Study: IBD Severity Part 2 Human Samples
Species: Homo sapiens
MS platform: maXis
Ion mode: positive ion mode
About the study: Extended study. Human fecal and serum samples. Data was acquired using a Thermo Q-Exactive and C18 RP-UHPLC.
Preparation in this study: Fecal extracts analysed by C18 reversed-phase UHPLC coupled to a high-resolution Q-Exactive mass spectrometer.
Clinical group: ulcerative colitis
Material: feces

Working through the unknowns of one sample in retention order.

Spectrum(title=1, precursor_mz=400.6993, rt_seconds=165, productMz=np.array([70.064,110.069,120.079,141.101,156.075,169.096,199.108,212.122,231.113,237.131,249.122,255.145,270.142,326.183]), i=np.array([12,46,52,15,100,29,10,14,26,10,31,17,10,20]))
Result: By mass alone: 156.075 C6H10N3O2+, 120.079 C8H10N+, 70.064 C4H8N+. Often a marker: 120.079 (phenylalanine immonium); isomers are possible.

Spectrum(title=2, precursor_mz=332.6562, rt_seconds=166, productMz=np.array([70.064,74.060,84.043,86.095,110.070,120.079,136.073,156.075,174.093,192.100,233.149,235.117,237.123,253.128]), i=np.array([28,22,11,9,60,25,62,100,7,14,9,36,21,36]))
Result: By mass alone: 120.079 C8H10N+, 86.095 C5H12N+, 84.043 C4H6NO+, 74.060 C3H8NO+, 70.064 C4H8N+. Often a marker: 120.079 (phenylalanine immonium), 70.064 (proline immonium); isomers are possible.

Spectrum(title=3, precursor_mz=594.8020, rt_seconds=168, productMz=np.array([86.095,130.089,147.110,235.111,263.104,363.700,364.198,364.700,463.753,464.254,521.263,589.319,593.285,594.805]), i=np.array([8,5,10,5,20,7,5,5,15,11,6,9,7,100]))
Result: By mass alone: 86.095 C5H12N+. Often a marker: 86.095 (leucine or isoleucine immonium); isomers are possible.

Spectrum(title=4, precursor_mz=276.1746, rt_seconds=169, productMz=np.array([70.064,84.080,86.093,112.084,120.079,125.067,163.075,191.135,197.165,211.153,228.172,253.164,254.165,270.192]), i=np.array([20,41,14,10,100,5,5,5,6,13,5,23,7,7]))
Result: Tentative formulas, best first: C20H22N+ 0.57. If right, neutral C20H21N, [M+H]+. Under C20H22N+: fragments: 120.079 C8H10N+, 84.080 C5H10N+, 70.064 C4H8N+.

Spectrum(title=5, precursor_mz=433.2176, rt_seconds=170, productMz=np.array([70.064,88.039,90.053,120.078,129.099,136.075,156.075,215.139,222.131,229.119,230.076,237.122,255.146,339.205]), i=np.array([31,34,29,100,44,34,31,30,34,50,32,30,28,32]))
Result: By mass alone: 156.075 C6H10N3O2+, 90.053 C3H8NO2+, 88.039 C3H6NO2+, 70.064 C4H8N+. Often a marker: 70.064 (proline immonium); isomers are possible.

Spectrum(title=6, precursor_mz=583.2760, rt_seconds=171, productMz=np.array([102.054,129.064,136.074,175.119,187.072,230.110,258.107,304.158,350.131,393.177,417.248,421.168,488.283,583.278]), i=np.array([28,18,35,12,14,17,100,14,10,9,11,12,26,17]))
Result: By mass alone: 129.064 C5H9N2O2+, 102.054 C4H8NO2+.

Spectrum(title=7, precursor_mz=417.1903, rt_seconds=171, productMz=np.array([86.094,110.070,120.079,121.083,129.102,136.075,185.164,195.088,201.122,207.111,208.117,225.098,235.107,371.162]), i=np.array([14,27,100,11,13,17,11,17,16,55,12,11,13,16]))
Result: By mass alone: 129.102 C6H13N2O+, 120.079 C8H10N+, 110.070 C5H8N3+. Often a marker: 120.079 (phenylalanine immonium), 110.070 (histidine immonium); isomers are possible.

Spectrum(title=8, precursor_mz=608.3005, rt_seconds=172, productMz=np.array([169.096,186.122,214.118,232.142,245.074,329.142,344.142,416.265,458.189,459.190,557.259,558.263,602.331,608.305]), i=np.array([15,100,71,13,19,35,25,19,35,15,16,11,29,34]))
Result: Unknown.

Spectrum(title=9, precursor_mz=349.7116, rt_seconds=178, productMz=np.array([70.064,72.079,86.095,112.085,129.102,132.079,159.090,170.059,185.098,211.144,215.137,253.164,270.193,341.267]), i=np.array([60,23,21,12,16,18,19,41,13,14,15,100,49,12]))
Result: By mass alone: 132.079 C9H10N+, 129.102 C6H13N2O+, 86.095 C5H12N+, 72.079 C4H10N+, 70.064 C4H8N+. Often a marker: 86.095 (leucine or isoleucine immonium), 70.064 (proline immonium); isomers are possible.

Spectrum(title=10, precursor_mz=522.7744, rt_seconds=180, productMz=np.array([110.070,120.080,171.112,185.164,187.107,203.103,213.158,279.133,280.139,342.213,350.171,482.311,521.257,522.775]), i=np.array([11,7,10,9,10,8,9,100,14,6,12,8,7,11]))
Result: By mass alone: 120.080 C8H10N+, 110.070 C5H8N3+.

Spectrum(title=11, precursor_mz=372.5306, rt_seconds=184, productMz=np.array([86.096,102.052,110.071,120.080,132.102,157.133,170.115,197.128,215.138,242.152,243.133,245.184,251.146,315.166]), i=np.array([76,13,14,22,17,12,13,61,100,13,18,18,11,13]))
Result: By mass alone: 157.133 C8H17N2O+, 132.102 C6H14NO2+, 120.080 C8H10N+, 86.096 C5H12N+. Often a marker: 120.080 (phenylalanine immonium), 86.096 (leucine or isoleucine immonium); isomers are possible.

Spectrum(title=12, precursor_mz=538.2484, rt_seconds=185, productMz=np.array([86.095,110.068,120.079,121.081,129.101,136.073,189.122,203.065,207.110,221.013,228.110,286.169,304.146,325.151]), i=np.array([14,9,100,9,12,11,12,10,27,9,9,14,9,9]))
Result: By mass alone: 86.095 C5H12N+.

Spectrum(title=13, precursor_mz=394.2286, rt_seconds=185, productMz=np.array([72.080,91.054,110.070,116.071,120.079,121.083,129.101,136.075,137.077,159.090,180.104,181.105,219.149,235.143]), i=np.array([12,9,16,13,33,7,16,100,9,11,7,11,9,8]), label=["C4H10N+","C7H7+","C5H8N3+","","C8H10N+","","C6H13N2O+","C8H10NO+","","C10H11N2+","","C7H17O5+","C13H19N2O+","C13H19N2O2+"])
Result: C20H32N3O5+; most likely C20H31N3O5 as [M+H]+. No structure assigned. A better scan would help confirm this. Confidence 0.71.
Ranked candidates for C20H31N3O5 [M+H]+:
Tyr-Val-Ile, CCC(C)C(NC(=O)C(NC(=O)C(N)Cc1ccc(O)cc1)C(C)C)C(=O)O, p=0.12
Tyr-Val-Leu, CC(C)CC(NC(=O)C(NC(=O)C(N)Cc1ccc(O)cc1)C(C)C)C(=O)O, p=0.07
Tyr-Ile-Val, CCC(C)C(NC(=O)C(N)Cc1ccc(O)cc1)C(=O)NC(C(=O)O)C(C)C, p=0.07
Tyr-Leu-Val, CC(C)CC(NC(=O)C(N)Cc1ccc(O)cc1)C(=O)NC(C(=O)O)C(C)C, p=0.07
Leu-Tyr-Val, CC(C)CC(N)C(=O)NC(Cc1ccc(O)cc1)C(=O)NC(C(=O)O)C(C)C, p=0.03
none of these, p=0.64

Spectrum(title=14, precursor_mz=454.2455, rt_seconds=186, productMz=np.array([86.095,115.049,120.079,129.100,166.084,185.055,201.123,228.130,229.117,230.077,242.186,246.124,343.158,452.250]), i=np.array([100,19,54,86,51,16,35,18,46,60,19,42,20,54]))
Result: By mass alone: 86.095 C5H12N+. Often a marker: 86.095 (leucine or isoleucine immonium); isomers are possible.

Spectrum(title=15, precursor_mz=316.2210, rt_seconds=186, productMz=np.array([70.064,84.044,84.079,86.095,87.098,110.068,111.053,120.081,157.131,189.093]), i=np.array([6,13,10,100,8,7,5,15,30,5]), label=["C4H8N+","C4H6NO+","","C5H12N+","","","C5H7N2O+","C8H10N+","C8H17N2O+",""])
Result: Best ion formula, uncertain: C15H30N3O4+. A better scan would help confirm this. Confidence 0.68.

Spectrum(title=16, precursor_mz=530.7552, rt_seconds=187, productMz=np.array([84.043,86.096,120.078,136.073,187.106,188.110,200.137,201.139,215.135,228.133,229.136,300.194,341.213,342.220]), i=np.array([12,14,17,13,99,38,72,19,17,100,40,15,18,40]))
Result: By mass alone: 86.096 C5H12N+.

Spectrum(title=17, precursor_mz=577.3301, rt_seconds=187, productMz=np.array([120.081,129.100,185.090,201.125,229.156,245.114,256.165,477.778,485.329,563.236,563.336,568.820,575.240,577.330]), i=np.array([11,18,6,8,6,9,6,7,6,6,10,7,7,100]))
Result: Not annotated.

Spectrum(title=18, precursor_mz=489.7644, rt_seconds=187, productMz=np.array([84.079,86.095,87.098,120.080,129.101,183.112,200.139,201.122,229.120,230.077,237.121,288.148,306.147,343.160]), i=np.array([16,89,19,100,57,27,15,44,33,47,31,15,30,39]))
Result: By mass alone: 120.080 C8H10N+, 86.095 C5H12N+, 84.079 C5H10N+. Often a marker: 120.080 (phenylalanine immonium), 86.095 (leucine or isoleucine immonium), 84.079 (lysine or pipecolate immonium); isomers are possible.

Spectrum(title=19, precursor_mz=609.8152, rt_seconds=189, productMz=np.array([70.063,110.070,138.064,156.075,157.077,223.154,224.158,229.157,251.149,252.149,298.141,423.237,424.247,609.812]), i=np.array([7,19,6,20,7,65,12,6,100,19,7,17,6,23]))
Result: By mass alone: 138.064 C6H8N3O+, 70.063 C4H8N+.

Spectrum(title=20, precursor_mz=527.3167, rt_seconds=189, productMz=np.array([120.079,121.083,129.101,166.083,171.112,183.111,187.106,200.139,207.112,228.132,229.152,249.122,253.117,277.118]), i=np.array([100,12,12,33,9,9,24,46,11,26,10,59,32,22]), label=["C8H10N+","","C6H13N2O+","","C8H15N2O2+","C9H15N2O2+","C8H15N2O3+","","C11H15N2O2+","C10H18N3O3+","C11H21N2O3+","C13H17N2O3+","",""])
Result: C24H43N6O7+; most likely C24H42N6O7 as [M+H]+. No structure assigned. A better scan would help confirm this. Confidence 0.89.

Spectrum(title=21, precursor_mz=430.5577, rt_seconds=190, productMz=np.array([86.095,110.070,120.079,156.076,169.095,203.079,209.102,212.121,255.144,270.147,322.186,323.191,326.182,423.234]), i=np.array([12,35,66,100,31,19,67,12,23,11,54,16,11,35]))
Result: By mass alone: 120.079 C8H10N+, 110.070 C5H8N3+, 86.095 C5H12N+. Often a marker: 120.079 (phenylalanine immonium), 110.070 (histidine immonium); isomers are possible.

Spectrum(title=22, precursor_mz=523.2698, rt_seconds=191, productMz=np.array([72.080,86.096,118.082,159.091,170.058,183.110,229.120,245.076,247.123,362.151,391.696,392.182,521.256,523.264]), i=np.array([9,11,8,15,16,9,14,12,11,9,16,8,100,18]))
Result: By mass alone: 86.096 C5H12N+, 72.080 C4H10N+.

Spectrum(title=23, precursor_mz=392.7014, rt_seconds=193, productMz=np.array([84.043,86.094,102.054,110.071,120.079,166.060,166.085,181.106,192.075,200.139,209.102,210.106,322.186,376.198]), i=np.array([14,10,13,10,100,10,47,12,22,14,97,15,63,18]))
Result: By mass alone: 102.054 C4H8NO2+, 84.043 C4H6NO+.

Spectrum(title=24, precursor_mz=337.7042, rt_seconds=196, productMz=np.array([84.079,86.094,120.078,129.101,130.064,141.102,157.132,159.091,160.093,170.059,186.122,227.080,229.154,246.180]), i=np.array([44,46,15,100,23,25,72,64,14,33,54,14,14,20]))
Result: By mass alone: 130.064 C9H8N+, 84.079 C5H10N+. Often a marker: 130.064 (indole methylene), 84.079 (lysine or pipecolate immonium); isomers are possible.

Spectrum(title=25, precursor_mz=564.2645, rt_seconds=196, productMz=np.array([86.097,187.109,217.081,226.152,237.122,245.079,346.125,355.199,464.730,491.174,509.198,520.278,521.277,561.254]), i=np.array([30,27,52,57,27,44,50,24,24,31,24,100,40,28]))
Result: Unassigned.

Spectrum(title=26, precursor_mz=303.1702, rt_seconds=198, productMz=np.array([84.080,93.067,115.076,119.085,120.081,121.087,124.075,125.077,138.089,159.116,161.132,162.088,180.100,181.103]), i=np.array([11,11,7,26,26,27,27,11,24,41,10,14,100,11]), label=["C5H10N+","","","C9H11+","C8H10N+","C8H11N+•","C7H10NO+","","C8H12NO+","C12H15+","","","C10H14NO2+",""])
Result: Best ion formula, uncertain: C17H23N2O3+. A better scan would help confirm this. Confidence 0.57.

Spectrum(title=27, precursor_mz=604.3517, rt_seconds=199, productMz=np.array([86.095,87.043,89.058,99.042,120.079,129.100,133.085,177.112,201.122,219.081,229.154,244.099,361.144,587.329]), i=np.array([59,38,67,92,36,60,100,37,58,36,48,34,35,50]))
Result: By mass alone: 133.085 C6H13O3+, 89.058 C4H9O2+, 87.043 C4H7O2+, 86.095 C5H12N+. Often a marker: 133.085 (polyethylene glycol unit), 89.058 (polyethylene glycol unit), 86.095 (leucine or isoleucine immonium); isomers are possible.

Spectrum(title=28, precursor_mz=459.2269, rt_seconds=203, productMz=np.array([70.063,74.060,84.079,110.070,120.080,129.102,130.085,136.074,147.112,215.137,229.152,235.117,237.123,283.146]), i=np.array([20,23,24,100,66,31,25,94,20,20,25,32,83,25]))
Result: By mass alone: 129.102 C6H13N2O+, 120.080 C8H10N+, 84.079 C5H10N+, 74.060 C3H8NO+. Often a marker: 120.080 (phenylalanine immonium), 84.079 (lysine or pipecolate immonium); isomers are possible.

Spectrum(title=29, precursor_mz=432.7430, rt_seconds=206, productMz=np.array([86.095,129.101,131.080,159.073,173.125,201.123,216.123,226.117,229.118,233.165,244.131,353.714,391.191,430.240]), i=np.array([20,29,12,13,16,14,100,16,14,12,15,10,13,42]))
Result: By mass alone: 86.095 C5H12N+. Often a marker: 86.095 (leucine or isoleucine immonium); isomers are possible.
